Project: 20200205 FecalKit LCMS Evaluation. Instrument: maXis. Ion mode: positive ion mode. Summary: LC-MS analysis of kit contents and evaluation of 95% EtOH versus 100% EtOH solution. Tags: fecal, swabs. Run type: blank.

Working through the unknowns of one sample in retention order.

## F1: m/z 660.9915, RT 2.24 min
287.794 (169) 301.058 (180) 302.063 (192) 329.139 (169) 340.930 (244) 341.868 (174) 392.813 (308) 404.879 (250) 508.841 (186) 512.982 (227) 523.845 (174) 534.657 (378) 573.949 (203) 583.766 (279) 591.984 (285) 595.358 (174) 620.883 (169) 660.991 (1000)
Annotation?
Likely inorganic or metal-containing ion. Estimated probability 0.65.

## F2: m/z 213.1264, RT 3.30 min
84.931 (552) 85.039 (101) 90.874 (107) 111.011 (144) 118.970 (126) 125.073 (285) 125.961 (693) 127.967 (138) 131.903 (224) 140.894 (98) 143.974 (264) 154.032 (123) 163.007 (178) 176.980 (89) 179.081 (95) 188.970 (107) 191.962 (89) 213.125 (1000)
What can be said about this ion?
No confident formula. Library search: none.

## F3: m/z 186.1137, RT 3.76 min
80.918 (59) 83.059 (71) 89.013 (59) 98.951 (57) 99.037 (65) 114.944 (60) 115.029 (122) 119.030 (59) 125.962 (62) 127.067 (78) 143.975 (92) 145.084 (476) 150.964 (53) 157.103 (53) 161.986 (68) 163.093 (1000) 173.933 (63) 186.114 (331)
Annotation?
Best ion formula, uncertain: C9H16NO3+. A better scan would help confirm this. Some main peaks are unassigned, so the spectrum may be mixed.

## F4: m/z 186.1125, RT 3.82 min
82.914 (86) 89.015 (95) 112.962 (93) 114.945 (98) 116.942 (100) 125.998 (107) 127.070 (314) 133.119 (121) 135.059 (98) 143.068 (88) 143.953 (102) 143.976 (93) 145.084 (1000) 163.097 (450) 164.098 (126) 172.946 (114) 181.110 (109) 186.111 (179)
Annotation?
Best ion formula, uncertain: C9H16NO3+. A better scan would help confirm this. Some main peaks are unassigned, so the spectrum may be mixed.

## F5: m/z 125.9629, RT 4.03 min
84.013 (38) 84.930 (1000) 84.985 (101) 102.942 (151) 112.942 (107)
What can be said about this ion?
Likely inorganic or metal-containing ion. Estimated probability 0.80.

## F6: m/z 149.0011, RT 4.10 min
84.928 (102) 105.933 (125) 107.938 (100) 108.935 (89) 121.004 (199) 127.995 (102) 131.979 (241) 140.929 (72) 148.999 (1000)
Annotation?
Likely inorganic or metal-containing ion. Estimated probability 0.65.

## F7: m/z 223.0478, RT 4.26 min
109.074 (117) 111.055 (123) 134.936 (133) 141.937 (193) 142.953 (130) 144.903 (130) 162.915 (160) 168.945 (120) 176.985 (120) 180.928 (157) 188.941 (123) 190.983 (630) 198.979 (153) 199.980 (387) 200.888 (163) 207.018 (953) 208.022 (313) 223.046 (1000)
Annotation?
Likely inorganic or metal-containing ion. Estimated probability 0.65.

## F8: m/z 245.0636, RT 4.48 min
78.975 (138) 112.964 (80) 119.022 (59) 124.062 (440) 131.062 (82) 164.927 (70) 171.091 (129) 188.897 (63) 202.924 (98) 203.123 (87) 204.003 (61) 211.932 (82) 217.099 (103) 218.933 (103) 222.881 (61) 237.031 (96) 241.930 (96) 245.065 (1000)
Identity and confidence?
No confident formula. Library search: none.

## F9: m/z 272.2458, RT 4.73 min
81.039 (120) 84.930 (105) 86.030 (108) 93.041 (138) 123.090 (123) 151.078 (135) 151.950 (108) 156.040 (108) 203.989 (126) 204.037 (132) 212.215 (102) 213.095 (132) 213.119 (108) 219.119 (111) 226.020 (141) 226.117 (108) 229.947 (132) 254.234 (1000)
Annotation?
Mass differences fit H2O to 254.234. No confident formula. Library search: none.

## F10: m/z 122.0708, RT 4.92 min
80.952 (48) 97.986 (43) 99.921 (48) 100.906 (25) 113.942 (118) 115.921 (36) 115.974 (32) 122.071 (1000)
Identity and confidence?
Likely inorganic or metal-containing ion. A better scan would help confirm this. Estimated probability 0.75.

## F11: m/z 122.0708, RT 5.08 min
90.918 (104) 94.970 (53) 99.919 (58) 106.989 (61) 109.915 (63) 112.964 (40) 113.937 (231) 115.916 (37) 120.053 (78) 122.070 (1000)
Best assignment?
Likely inorganic or metal-containing ion. A better scan would help confirm this. Estimated probability 0.74.

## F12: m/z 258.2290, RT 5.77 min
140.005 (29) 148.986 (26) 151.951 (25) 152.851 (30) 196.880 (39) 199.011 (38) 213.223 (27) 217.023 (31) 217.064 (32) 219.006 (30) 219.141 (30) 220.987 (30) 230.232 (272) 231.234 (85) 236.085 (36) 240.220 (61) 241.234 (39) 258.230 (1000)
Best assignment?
Mass differences fit CO to 230.232. No confident formula. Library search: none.

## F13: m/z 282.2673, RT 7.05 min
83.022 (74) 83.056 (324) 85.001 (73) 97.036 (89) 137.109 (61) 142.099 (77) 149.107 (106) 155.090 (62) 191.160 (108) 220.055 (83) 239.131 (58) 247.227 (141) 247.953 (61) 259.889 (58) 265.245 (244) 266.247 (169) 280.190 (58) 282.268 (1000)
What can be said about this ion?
No confident formula. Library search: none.

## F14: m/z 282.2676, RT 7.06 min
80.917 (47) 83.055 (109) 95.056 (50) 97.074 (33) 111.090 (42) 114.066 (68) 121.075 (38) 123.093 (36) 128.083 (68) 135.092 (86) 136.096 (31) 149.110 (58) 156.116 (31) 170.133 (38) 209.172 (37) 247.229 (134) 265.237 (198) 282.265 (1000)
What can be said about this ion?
Mass differences fit H2O + NH3 to 247.229. No confident formula. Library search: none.

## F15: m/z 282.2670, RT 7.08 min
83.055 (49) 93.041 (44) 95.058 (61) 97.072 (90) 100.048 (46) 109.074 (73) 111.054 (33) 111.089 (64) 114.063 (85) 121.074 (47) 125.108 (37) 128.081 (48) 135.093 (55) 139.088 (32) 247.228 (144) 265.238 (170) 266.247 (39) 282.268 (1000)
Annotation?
Mass differences fit NH3 to 265.238, H2O + NH3 to 247.228. No confident formula. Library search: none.

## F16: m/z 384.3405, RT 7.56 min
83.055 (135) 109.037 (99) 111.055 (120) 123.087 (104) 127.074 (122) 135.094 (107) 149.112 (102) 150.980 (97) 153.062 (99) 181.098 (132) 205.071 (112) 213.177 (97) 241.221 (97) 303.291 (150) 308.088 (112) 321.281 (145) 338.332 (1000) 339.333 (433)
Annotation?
Mass differences fit CH2O2 to 338.332. No confident formula. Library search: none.

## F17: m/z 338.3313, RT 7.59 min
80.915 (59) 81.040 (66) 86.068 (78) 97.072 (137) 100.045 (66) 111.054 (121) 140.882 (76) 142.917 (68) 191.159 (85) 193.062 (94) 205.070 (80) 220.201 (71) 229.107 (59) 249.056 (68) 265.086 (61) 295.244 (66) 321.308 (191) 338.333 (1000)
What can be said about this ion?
No confident formula. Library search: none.

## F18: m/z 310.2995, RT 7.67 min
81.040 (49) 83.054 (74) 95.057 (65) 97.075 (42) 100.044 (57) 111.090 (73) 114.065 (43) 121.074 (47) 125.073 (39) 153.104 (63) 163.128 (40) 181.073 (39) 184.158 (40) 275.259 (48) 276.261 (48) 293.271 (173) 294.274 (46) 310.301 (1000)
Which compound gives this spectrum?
Mass differences fit NH3 to 293.271. No confident formula. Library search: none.

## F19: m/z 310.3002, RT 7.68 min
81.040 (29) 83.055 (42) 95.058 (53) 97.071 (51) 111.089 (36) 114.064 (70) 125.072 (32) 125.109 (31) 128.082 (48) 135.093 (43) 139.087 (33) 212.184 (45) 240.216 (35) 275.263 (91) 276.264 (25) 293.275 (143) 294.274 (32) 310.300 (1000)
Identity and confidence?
No confident formula. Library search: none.

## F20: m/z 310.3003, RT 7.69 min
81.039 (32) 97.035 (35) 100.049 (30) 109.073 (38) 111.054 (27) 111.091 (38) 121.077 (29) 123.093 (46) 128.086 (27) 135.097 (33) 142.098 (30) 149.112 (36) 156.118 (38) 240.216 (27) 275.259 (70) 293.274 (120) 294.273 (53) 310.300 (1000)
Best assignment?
No confident formula. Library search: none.

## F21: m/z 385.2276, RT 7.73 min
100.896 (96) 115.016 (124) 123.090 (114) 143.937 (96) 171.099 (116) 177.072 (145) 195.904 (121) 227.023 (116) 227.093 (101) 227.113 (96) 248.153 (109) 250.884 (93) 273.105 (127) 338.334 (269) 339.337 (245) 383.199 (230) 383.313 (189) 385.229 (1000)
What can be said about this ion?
No confident formula. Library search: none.

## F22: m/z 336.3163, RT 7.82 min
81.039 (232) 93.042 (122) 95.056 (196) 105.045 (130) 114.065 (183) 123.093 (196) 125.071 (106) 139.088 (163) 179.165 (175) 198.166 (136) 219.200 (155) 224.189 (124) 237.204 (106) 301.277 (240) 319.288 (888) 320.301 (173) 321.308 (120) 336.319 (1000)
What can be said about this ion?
Mass differences fit NH3 to 319.288, H2O + NH3 to 301.277. No confident formula. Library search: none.

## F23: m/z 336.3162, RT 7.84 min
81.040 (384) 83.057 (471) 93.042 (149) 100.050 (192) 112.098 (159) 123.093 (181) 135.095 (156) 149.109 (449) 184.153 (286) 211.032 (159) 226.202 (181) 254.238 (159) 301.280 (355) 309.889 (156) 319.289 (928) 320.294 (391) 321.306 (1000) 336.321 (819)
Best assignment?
Mass differences fit NH3 to 319.289. No confident formula. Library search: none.

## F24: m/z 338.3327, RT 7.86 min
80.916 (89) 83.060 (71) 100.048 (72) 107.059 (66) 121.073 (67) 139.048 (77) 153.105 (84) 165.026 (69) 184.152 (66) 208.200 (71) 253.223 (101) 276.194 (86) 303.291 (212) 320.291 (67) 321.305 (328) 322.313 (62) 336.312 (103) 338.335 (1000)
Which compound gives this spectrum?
Mass differences fit NH3 to 321.305. No confident formula. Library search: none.

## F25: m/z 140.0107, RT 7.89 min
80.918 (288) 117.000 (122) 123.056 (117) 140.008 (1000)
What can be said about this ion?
Likely inorganic or metal-containing ion. A better scan would help confirm this. Estimated probability 0.58.
